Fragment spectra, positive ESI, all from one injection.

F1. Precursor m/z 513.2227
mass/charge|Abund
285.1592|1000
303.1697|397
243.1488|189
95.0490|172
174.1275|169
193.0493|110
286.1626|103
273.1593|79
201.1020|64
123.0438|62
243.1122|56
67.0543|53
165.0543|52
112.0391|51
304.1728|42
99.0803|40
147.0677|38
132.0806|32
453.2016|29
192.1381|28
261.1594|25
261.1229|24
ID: Tentative formulas, best first: C27H33N2O8+ 0.71. If C27H33N2O8+: fragments: 303.1697 C17H23N2O3+, 285.1592 C17H21N2O2+, 273.1593 C16H21N2O2+, 243.1488 C15H19N2O+, 243.1122 C14H15N2O2+, 201.1020 C12H13N2O+, 193.0493 C10H9O4+, 174.1275 C12H16N+, 165.0543 C9H9O3+, 123.0438 C7H7O2+, 112.0391 C5H6NO2+, 95.0490 C6H7O+, 67.0543 C5H7+. Elutes at 246 s.

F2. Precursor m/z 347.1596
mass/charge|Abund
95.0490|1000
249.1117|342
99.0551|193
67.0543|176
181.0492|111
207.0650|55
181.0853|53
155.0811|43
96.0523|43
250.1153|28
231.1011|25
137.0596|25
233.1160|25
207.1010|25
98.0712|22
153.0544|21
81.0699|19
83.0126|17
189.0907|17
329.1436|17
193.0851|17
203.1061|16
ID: Likely formula C18H22N2O5 ([M+H]+, ion C18H23N2O5+). (p = 0.83). Elutes at 246 s.
Assigned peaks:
- 67.0543 C5H7+
- 95.0490 C6H7O+
- 99.0551 C4H7N2O+
- 155.0811 C7H11N2O2+
- 181.0492 C9H9O4+
- 181.0853 C10H13O3+
- 207.0650 C11H11O4+
- 249.1117 C14H17O4+ loss of C4H6N2O

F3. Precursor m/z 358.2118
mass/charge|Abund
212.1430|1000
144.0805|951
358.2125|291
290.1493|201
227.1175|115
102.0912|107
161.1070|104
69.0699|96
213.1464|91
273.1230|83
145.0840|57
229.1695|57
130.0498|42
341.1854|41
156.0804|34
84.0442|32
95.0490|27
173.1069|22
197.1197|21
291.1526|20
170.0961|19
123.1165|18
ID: Tentatively Solitumidine A, C=CC(C)(C)c1[nH]c2ccccc2c1CCNC(=O)CCC(N)C(=O)O (C20H27N3O3, [M+H]+). Class: Carboxylic acids and derivatives. (p = 0.54). Elutes at 234 s.
Assigned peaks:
- 69.0699 C5H9+
- 102.0912 C5H12NO+
- 130.0498 C5H8NO3+
- 144.0805 C10H10N+
- 161.1070 C10H13N2+
- 212.1430 C15H18N+
- 227.1175 C14H15N2O+
- 229.1695 C15H21N2+
- 273.1230 C15H17N2O3+ loss of C5H11N
- 290.1493 C15H20N3O3+ loss of C5H8
- 341.1854 C20H25N2O3+ loss of NH3
- 358.2125 precursor
Ranked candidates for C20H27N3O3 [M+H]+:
- Solitumidine A, C=CC(C)(C)c1[nH]c2ccccc2c1CCNC(=O)CCC(N)C(=O)O: 54%
- not listed: 46%

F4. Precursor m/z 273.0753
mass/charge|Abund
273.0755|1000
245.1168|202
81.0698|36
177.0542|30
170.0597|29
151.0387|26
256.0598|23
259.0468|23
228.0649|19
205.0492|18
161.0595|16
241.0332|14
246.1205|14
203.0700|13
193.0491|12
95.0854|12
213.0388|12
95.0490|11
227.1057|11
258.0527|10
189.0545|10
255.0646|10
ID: Likely formula C15H12O5 ([M+H]+, ion C15H13O5+). Elutes at 242 s.

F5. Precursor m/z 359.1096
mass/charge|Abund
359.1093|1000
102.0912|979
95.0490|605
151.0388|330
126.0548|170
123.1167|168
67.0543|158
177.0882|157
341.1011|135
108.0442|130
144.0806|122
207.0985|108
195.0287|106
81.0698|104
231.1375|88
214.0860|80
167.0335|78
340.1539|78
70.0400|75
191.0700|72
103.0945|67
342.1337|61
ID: Likely formula C17H20O7 ([M+Na]+, ion C17H20NaO7+). This scan alone may not settle the call. (p = 0.73). Elutes at 231 s.
Assigned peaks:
- 67.0543 C5H7+
- 81.0698 C6H9+
- 95.0490 C6H7O+
- 123.1167 C9H15+
- 151.0388 C8H7O3+
- 167.0335 C8H7O4+
- 177.0882 C9H14NaO2+
- 191.0700 C11H11O3+
- 195.0287 C9H7O5+
- 207.0985 C10H16NaO3+
- 231.1375 C15H19O2+
- 359.1093 precursor

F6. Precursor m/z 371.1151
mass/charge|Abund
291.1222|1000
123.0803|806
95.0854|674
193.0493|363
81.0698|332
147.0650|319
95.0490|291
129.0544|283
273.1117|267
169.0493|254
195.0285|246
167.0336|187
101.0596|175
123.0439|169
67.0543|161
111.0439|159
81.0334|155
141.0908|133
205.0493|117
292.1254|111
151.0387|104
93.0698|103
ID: Tentative formulas, best first: C17H23O7S+ 0.81. Top candidate: [M+H]+ of C17H22O7S. If C17H23O7S+: fragment formulas: 291.1222 C16H19O5+, 273.1117 C16H17O4+, 205.0493 C11H9O4+, 195.0285 C9H7O5+, 193.0493 C10H9O4+, 169.0493 C8H9O4+, 167.0336 C8H7O4+, 151.0387 C8H7O3+, 147.0650 C6H11O4+, 141.0908 C8H13O2+, 129.0544 C6H9O3+, 123.0803 C8H11O+, 123.0439 C7H7O2+, 111.0439 C6H7O2+, 101.0596 C5H9O2+, 95.0854 C7H11+, 95.0490 C6H7O+, 93.0698 C7H9+, 81.0698 C6H9+, 81.0334 C5H5O+, 67.0543 C5H7+. Elutes at 244 s.

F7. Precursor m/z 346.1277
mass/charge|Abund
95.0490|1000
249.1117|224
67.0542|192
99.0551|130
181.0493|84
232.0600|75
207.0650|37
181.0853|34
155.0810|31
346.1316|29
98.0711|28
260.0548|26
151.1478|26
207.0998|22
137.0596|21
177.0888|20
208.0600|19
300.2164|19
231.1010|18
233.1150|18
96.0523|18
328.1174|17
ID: Tentative composition C18H20NO6+. (p = 0.84). Elutes at 245 s.
Assigned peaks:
- 67.0542 C5H7+
- 95.0490 C6H7O+
- 181.0493 C9H9O4+
- 232.0600 C12H10NO4+
- 249.1117 C14H17O4+ loss of C4H3NO2
- 346.1316 precursor

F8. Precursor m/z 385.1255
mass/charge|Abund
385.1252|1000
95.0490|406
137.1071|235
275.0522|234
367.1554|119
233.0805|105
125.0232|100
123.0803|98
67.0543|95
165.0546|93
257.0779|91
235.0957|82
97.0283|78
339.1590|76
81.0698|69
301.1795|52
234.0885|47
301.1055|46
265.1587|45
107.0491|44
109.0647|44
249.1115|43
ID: Tentative composition C19H22NaO7+. (p = 0.62). Elutes at 235 s.
Assigned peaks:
- 67.0543 C5H7+
- 81.0698 C6H9+
- 95.0490 C6H7O+
- 97.0283 C5H5O2+
- 107.0491 C7H7O+
- 109.0647 C7H9O+
- 123.0803 C8H11O+
- 125.0232 C6H5O3+
- 165.0546 C9H9O3+
- 233.0805 C13H13O4+
- 234.0885 C13H14O4+•
- 235.0957 C13H15O4+
- 249.1115 C14H17O4+
- 257.0779 C13H14NaO4+
- 275.0522 C12H12NaO6+
- 385.1252 precursor

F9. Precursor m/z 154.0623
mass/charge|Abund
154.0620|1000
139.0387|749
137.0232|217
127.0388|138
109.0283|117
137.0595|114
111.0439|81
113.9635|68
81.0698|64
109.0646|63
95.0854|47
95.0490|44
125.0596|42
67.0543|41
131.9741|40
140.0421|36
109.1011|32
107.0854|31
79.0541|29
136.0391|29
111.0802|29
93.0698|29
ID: Tentative formulas, best first: C4H13NO3P+ 0.40. Small ions: 139.0387 C7H7O3+, 127.0388 C6H7O3+, 125.0596 C7H9O2+, 111.0439 C6H7O2+, 109.0646 C7H9O+, 109.0283 C6H5O2+, 95.0490 C6H7O+, 81.0698 C6H9+. Elutes at 237 s.

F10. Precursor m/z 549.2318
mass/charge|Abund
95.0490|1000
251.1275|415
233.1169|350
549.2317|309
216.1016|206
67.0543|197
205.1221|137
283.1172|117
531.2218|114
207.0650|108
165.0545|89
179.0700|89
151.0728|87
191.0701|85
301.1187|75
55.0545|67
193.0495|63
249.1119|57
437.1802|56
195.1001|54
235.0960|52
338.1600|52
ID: Likely formula C28H36O11 ([M+H]+, ion C28H37O11+). (p = 0.82). Elutes at 241 s.
Assigned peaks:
- 55.0545 C4H7+
- 67.0543 C5H7+
- 95.0490 C6H7O+
- 165.0545 C9H9O3+
- 179.0700 C10H11O3+
- 191.0701 C11H11O3+
- 193.0495 C10H9O4+
- 205.1221 C13H17O2+
- 207.0650 C11H11O4+
- 233.1169 C14H17O3+
- 235.0960 C13H15O4+
- 249.1119 C14H17O4+
- 251.1275 C14H19O4+
- 283.1172 C14H19O6+
- 437.1802 C22H29O9+
- 531.2218 C28H35O10+ loss of H2O
- 549.2317 precursor

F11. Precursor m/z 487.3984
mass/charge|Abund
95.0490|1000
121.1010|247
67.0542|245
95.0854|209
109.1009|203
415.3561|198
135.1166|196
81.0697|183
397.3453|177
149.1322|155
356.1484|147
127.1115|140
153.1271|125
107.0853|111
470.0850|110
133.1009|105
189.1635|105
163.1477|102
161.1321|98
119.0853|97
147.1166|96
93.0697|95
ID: Likely formula C28H54O6 ([M+H]+, ion C28H55O6+). Class: Prenol lipids. (p = 0.86). Elutes at 239 s.
Assigned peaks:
- 67.0542 C5H7+
- 81.0697 C6H9+
- 93.0697 C7H9+
- 95.0490 C6H7O+
- 95.0854 C7H11+
- 107.0853 C8H11+
- 109.1009 C8H13+
- 119.0853 C9H11+
- 121.1010 C9H13+
- 127.1115 C8H15O+
- 133.1009 C10H13+
- 135.1166 C10H15+
- 147.1166 C11H15+
- 149.1322 C11H17+
- 153.1271 C10H17O+
- 161.1321 C12H17+
- 163.1477 C12H19+
- 189.1635 C14H21+
- 397.3453 C28H45O+ loss of H10O5
- 415.3561 C28H47O2+ loss of H8O4

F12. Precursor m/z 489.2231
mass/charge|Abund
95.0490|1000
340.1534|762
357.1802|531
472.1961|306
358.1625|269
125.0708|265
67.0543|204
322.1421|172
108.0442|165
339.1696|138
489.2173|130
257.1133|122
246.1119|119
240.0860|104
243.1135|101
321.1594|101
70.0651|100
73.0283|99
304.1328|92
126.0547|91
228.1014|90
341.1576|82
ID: Tentative composition C25H33N2O8+. This scan alone may not settle the call. (p = 0.67). Elutes at 233 s.
Assigned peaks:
- 67.0543 C5H7+
- 70.0651 C4H8N+
- 73.0283 C3H5O2+
- 95.0490 C6H7O+
- 108.0442 C6H6NO+
- 125.0708 C6H9N2O+
- 126.0547 C6H8NO2+
- 228.1014 C14H14NO2+
- 240.0860 C11H14NO5+
- 246.1119 C14H16NO3+
- 257.1133 C11H17N2O5+
- 321.1594 C20H21N2O2+
- 339.1696 C20H23N2O3+
- 340.1534 C20H22NO4+
- 357.1802 C20H25N2O4+
- 358.1625 C17H26O8+•
- 472.1961 C25H30NO8+ loss of NH3
- 489.2173 precursor

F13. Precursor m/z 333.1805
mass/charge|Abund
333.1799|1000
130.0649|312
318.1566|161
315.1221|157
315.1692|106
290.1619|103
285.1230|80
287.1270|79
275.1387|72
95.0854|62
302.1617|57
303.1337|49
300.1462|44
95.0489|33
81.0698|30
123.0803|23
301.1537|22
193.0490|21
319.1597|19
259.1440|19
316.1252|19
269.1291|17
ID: Likely formula C18H24N2O4 ([M+H]+, ion C18H25N2O4+). (p = 0.82). Elutes at 237 s.
Assigned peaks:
- 81.0698 C6H9+
- 95.0489 C6H7O+
- 95.0854 C7H11+
- 123.0803 C8H11O+
- 130.0649 C9H8N+
- 193.0490 C10H9O4+
- 259.1440 C15H19N2O2+ loss of C3H6O2
- 275.1387 C15H19N2O3+ loss of C3H6O
- 285.1230 C16H17N2O3+ loss of C2H8O
- 287.1270 C17H19O4+ loss of CH6N2
- 290.1619 C16H22N2O3+•
- 300.1462 C17H20N2O3+•
- 301.1537 C17H21N2O3+ loss of CH4O
- 302.1617 C17H22N2O3+•
- 303.1337 C16H19N2O4+ loss of C2H6
- 315.1692 C18H23N2O3+ loss of H2O
- 318.1566 C17H22N2O4+•
- 333.1799 precursor

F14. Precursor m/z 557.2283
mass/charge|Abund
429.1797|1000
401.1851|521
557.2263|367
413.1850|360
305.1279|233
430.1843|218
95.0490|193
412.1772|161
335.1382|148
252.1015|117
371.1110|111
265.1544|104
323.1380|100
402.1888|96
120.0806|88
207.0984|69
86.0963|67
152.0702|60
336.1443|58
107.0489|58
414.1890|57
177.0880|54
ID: Small ions: 152.0702 C8H10NO2+, 120.0806 C8H10N+, 107.0489 C7H7O+, 95.0490 C6H7O+, 86.0963 C5H12N+. Elutes at 240 s.

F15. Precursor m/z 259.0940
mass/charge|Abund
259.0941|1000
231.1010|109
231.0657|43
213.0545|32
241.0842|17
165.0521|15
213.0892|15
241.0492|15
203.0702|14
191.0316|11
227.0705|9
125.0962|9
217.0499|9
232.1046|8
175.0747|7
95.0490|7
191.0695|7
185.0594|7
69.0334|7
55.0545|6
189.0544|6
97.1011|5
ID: Ion formula C13H16NaO4+; adduct and structure open. This ion alone may not settle the call. Elutes at 237 s.

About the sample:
Study organism: Alternaria
Mass spectrometer: Q Exactive
Material: fungal culture extract
Time: 3 weeks
Method: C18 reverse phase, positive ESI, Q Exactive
Extract: ethyl acetate
Project: Chemical and Genetic Fungal Diversity
Repository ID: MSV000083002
